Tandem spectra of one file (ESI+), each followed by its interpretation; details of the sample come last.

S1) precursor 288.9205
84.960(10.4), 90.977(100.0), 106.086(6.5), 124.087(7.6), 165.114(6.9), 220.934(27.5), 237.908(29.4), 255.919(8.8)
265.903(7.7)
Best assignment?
Likely inorganic or metal-containing ion. RT = 12.9 min

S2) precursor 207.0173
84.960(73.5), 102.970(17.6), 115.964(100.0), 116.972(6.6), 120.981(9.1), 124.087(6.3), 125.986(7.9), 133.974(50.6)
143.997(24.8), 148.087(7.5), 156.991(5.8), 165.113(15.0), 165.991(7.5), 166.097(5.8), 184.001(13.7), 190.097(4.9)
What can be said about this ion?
Likely inorganic or metal-containing ion. RT = 12.9 min

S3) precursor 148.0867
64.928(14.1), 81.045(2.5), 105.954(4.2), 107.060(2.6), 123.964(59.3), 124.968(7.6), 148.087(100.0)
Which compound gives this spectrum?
Best ion formula, uncertain: C8H10N3+. A better scan would help confirm this. RT = 12.8 min

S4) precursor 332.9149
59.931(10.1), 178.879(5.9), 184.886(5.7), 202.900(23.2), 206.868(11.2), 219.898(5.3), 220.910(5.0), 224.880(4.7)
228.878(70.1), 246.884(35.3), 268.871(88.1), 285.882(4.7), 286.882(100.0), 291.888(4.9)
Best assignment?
Likely inorganic or metal-containing ion. RT = 12.9 min

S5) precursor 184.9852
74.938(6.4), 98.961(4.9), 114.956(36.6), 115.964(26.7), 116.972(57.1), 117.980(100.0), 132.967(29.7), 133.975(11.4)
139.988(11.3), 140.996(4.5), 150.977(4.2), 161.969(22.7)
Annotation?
Likely inorganic or metal-containing ion. RT = 12.8 min

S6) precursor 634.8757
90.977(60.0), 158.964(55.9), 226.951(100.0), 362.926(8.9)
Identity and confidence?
Likely inorganic or metal-containing ion. RT = 12.8 min

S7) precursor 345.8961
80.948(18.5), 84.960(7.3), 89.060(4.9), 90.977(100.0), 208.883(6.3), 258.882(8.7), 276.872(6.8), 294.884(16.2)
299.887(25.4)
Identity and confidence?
Likely inorganic or metal-containing ion. RT = 12.9 min

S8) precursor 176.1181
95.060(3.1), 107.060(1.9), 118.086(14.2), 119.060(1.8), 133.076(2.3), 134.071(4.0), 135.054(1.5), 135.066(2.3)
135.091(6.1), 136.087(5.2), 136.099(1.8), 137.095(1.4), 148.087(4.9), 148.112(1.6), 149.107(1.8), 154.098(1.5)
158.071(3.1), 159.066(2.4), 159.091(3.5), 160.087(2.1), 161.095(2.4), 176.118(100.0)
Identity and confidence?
Best ion formula, uncertain: C10H14N3+. RT = 12.8 min.
Peak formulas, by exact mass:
  m/z 95.060 C5H7N2+ loss of C5H7N
  m/z 107.060 C6H7N2+ loss of C4H7N
  m/z 119.060 C7H7N2+ loss of C3H7N
  m/z 133.076 C8H9N2+ loss of C2H5N
  m/z 134.071 C7H8N3+ loss of C3H6
  m/z 135.091 C8H11N2+ loss of C2H3N
  m/z 136.087 C7H10N3+ loss of C3H4
  m/z 136.099 C8H12N2+•
  m/z 148.087 C8H10N3+ loss of C2H4
  m/z 149.107 C9H13N2+ loss of HCN
  m/z 159.091 C10H11N2+ loss of NH3
  m/z 160.087 C9H10N3+ loss of CH4
  m/z 161.095 C9H11N3+•
  m/z 176.118 C10H14N3+ (precursor)

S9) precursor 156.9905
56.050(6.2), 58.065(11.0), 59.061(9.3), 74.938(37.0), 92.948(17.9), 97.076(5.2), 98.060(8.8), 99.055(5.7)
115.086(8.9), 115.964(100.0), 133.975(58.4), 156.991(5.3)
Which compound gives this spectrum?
Likely inorganic or metal-containing ion. RT = 12.9 min

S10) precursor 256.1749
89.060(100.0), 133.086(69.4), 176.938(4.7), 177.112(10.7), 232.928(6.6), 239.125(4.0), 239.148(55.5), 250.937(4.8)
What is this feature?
Likely pentaethylene glycol, OCCOCCOCCOCCOCCO or a close isomer (C10H22O6, [M+NH4]+). Class: Organooxygen compounds. RT = 12.9 min.
Structure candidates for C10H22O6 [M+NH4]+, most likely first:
  pentaethylene glycol, OCCOCCOCCOCCOCCO 50%
  something else 50%
Peak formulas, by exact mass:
  m/z 89.060 C4H9O2+ loss of C6H17NO4
  m/z 133.086 C6H13O3+ loss of C4H13NO3
  m/z 177.112 C8H17O4+ loss of C2H9NO2
  m/z 239.148 C10H23O6+ loss of NH3

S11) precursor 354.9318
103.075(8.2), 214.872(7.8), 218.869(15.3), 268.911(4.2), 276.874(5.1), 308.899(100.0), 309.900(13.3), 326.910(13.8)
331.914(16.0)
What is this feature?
Likely inorganic or metal-containing ion. RT = 12.9 min

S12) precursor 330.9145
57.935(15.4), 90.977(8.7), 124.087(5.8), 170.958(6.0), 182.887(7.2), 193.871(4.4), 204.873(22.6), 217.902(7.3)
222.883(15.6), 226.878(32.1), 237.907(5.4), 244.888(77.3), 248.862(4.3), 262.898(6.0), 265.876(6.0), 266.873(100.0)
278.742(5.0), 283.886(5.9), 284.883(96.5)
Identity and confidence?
Likely inorganic or metal-containing ion. RT = 12.9 min

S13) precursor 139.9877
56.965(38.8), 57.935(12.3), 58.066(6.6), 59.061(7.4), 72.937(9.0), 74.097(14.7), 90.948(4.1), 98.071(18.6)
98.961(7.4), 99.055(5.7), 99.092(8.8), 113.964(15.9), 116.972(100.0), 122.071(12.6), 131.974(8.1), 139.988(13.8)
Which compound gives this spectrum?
Likely inorganic or metal-containing ion. RT = 12.9 min

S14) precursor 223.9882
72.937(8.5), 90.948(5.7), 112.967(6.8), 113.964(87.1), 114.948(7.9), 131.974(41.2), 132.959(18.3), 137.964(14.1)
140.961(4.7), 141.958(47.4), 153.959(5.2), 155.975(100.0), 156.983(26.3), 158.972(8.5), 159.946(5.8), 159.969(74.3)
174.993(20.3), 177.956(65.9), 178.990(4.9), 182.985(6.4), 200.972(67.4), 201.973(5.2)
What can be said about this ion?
Likely inorganic or metal-containing ion. RT = 12.8 min

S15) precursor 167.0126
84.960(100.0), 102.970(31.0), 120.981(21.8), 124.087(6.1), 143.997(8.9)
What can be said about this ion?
Likely inorganic or metal-containing ion. RT = 12.9 min

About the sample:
Mass spectrometer: Q Exactive
Sample metadata: method: Luna 1.6 um C18 Polar; run type: blank
Title: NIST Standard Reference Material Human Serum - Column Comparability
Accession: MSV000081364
